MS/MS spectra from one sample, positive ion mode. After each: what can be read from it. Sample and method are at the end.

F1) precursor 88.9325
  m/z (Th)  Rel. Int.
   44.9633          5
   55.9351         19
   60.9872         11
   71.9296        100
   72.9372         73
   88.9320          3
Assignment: Reads as inorganic or metal-containing ion.

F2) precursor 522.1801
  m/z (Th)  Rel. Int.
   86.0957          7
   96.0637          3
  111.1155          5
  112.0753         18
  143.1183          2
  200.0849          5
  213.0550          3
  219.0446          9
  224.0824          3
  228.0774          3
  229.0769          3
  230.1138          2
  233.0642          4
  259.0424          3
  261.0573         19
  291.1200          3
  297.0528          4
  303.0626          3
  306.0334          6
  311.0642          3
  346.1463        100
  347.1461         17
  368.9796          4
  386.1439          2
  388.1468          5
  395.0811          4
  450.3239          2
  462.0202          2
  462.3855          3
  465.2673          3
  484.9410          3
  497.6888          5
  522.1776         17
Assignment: Best ion formula, uncertain: C25H32NO9S+.
Annotated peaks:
86.0957 C5H12N+
112.0753 C6H10NO+
261.0573 C14H13O3S+
346.1463 C19H24NO3S+ (C6H8O6 lost)
347.1461 C23H23OS+ (C2H9NO8 lost)
522.1776 precursor

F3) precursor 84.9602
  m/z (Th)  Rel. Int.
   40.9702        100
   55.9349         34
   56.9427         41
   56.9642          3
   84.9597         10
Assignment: Reads as inorganic or metal-containing ion.

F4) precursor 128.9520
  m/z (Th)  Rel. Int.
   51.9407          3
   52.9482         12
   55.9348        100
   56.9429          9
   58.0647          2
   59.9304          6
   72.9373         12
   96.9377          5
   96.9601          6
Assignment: Reads as inorganic or metal-containing ion.

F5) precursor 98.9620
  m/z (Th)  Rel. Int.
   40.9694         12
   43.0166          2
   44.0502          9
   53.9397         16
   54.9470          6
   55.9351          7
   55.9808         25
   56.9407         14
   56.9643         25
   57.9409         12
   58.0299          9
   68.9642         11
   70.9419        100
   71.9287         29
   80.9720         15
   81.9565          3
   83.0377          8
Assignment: Reads as inorganic or metal-containing ion.

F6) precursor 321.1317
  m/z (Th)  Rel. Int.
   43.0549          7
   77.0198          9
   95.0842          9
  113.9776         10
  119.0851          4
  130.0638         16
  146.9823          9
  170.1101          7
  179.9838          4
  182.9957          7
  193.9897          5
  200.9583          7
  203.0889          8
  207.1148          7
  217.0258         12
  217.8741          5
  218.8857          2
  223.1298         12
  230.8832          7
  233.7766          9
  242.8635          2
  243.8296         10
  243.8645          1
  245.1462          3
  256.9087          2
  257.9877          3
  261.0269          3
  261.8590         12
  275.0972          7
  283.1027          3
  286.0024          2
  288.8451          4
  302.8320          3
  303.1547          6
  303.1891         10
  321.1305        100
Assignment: Best ion formula, uncertain: C15H22NaO6+. This scan alone may not settle the call.

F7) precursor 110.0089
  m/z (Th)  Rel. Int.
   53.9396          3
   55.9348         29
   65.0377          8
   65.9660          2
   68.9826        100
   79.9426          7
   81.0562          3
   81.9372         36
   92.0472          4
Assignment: Reads as inorganic or metal-containing ion.

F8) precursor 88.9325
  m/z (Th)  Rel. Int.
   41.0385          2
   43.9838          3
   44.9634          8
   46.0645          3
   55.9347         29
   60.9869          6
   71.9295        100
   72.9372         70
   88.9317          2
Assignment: Reads as inorganic or metal-containing ion.

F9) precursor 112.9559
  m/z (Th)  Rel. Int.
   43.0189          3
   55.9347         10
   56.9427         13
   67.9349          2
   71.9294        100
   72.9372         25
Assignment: Reads as inorganic or metal-containing ion.

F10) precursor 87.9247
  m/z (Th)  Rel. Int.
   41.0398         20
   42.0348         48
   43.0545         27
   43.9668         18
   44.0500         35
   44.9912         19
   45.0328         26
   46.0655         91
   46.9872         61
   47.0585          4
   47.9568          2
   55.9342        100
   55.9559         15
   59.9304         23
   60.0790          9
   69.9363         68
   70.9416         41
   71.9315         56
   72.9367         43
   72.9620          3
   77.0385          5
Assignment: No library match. Formula: undetermined. Losses from the precursor: CO to 59.9304.

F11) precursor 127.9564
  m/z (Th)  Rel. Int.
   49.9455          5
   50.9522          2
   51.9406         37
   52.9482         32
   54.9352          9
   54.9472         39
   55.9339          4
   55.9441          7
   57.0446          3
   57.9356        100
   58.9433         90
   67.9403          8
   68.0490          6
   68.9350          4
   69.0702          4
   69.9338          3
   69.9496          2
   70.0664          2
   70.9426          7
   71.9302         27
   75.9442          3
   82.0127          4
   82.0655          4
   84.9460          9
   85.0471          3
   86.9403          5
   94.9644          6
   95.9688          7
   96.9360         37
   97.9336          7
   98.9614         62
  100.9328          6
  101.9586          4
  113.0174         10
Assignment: Reads as inorganic or metal-containing ion.

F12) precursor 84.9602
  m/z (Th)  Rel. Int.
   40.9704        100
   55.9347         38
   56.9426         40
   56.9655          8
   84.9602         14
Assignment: Reads as inorganic or metal-containing ion.

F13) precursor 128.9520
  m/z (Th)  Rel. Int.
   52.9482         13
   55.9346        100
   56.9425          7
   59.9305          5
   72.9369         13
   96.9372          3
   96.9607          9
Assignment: Reads as inorganic or metal-containing ion.

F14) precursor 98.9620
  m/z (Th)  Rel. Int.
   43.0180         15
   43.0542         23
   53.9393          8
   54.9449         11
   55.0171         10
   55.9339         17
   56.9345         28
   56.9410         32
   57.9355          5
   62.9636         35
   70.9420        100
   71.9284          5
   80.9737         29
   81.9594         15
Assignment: Reads as inorganic or metal-containing ion.

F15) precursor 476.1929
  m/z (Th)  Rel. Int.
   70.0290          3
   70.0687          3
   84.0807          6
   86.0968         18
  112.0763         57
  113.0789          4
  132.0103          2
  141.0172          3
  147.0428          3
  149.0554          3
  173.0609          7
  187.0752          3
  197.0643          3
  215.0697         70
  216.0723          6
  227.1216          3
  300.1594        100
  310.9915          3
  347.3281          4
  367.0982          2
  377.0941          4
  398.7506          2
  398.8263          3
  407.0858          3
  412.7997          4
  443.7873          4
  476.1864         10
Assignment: Likely formula C24H29NO9 ([M+H]+, ion C24H30NO9+).
Annotated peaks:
84.0807 C5H10N+
86.0968 C5H12N+
112.0763 C6H10NO+
215.0697 C13H11O3+
300.1594 C18H22NO3+ (C6H8O6 lost)
476.1864 precursor

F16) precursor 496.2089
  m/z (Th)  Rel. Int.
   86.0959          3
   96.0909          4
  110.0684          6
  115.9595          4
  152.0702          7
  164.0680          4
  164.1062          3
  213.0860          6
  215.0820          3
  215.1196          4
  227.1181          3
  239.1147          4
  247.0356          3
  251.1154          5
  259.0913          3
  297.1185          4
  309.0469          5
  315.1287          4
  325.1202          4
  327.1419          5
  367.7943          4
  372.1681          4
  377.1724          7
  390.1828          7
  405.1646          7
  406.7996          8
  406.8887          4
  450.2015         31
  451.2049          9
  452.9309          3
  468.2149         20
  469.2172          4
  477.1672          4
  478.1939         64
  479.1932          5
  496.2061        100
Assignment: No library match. Formula: undetermined. Losses from the precursor: CH2O2 to 450.2015. Low-mass fragments fit 152.0702 C8H10NO2+, 86.0959 C5H12N+.

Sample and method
Species: Homo sapiens
Mass spectrometer: 6545 Q-TOF LC/MS
Dose: 10 uL injection
Dataset: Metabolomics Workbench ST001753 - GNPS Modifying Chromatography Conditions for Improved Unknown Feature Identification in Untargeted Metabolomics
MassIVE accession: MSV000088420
